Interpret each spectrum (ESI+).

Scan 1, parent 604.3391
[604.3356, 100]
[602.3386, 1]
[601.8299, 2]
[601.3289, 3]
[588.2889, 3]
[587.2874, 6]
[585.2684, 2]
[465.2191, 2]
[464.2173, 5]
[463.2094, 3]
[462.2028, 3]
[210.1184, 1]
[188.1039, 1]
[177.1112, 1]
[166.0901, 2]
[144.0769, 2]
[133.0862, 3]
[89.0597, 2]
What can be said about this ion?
By mass alone: 133.0862 C6H13O3+, 89.0597 C4H9O2+. Often a marker: 133.0862 (polyethylene glycol unit), 89.0597 (polyethylene glycol unit); isomers are possible. Observed at 246 s.

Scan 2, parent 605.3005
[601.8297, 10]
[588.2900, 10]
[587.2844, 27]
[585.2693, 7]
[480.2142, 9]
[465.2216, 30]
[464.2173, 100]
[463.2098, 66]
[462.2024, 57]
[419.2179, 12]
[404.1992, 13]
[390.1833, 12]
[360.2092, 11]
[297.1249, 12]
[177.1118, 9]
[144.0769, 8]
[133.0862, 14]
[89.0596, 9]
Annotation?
Likely formula C33H40N4O7 ([M+H]+, ion C33H41N4O7+). Likely class: Tetrapyrroles and derivatives. Estimated probability 0.83. Observed at 245 s.
Peaks: 587.2844 C33H39N4O6+ loss of H2O; 464.2173 C26H30N3O5+ loss of C7H11NO2; 462.2024 C26H28N3O5+ loss of C7H13NO2; 419.2179 C22H31N2O6+ loss of C11H10N2O; 404.1992 C26H28O4+•; 390.1833 C25H26O4+•; 360.2092 C25H28O2+•; 297.1249 C20H15N3+•; 144.0769 C5H10N3O2+

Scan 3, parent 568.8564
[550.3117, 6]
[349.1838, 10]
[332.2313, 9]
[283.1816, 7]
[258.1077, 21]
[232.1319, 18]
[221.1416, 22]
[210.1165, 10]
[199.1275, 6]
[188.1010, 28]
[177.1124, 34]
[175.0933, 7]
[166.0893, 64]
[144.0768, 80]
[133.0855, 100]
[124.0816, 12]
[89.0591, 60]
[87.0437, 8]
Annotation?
By mass alone: 144.0768 C5H10N3O2+, 89.0591 C4H9O2+, 87.0437 C4H7O2+. Often a marker: 89.0591 (polyethylene glycol unit); isomers are possible. Observed at 245 s.

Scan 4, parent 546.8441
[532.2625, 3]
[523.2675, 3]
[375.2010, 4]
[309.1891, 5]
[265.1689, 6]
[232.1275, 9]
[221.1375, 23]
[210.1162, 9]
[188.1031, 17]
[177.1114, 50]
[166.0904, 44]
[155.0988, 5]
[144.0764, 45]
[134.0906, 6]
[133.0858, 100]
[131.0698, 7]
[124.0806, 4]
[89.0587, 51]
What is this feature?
By mass alone: 144.0764 C5H10N3O2+, 133.0858 C6H13O3+. Often a marker: 133.0858 (polyethylene glycol unit); isomers are possible. Observed at 242 s.

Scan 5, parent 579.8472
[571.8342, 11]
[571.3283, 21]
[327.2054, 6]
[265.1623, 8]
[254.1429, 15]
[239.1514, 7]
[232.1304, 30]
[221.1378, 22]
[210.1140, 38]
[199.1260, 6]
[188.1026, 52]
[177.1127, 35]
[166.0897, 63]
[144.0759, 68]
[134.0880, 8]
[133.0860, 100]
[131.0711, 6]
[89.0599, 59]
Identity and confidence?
By mass alone: 144.0759 C5H10N3O2+, 133.0860 C6H13O3+, 89.0599 C4H9O2+. Often a marker: 133.0860 (polyethylene glycol unit), 89.0599 (polyethylene glycol unit); isomers are possible. Observed at 243 s.

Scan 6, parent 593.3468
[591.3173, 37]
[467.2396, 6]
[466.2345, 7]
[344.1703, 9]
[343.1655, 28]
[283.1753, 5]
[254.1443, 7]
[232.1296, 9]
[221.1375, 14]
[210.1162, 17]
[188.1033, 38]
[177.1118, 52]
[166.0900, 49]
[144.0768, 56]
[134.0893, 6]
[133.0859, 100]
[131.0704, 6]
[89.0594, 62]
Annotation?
By mass alone: 144.0768 C5H10N3O2+, 133.0859 C6H13O3+, 131.0704 C6H11O3+, 89.0594 C4H9O2+. Often a marker: 133.0859 (polyethylene glycol unit), 89.0594 (polyethylene glycol unit); isomers are possible. Observed at 245 s.

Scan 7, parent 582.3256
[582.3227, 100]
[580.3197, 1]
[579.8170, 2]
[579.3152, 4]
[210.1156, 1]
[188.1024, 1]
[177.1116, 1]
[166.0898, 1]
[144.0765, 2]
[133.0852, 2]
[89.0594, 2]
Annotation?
By mass alone: 144.0765 C5H10N3O2+, 89.0594 C4H9O2+. Often a marker: 89.0594 (polyethylene glycol unit); isomers are possible. Observed at 243 s.

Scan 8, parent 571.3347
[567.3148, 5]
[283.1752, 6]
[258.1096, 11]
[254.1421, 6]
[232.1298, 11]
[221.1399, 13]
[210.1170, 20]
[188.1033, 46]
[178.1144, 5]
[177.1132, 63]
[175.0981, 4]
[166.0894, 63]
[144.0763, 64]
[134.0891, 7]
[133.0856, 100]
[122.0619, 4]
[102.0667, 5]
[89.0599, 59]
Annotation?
By mass alone: 144.0763 C5H10N3O2+, 89.0599 C4H9O2+. Often a marker: 89.0599 (polyethylene glycol unit); isomers are possible. Observed at 244 s.

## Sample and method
Organism: Homo sapiens
Instrument: maXis
Preparation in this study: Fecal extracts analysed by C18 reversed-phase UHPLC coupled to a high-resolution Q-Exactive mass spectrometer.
Clinical group: Crohn's disease
Material: feces
Dataset: IBD Severity Part 2 Human Samples
Accession: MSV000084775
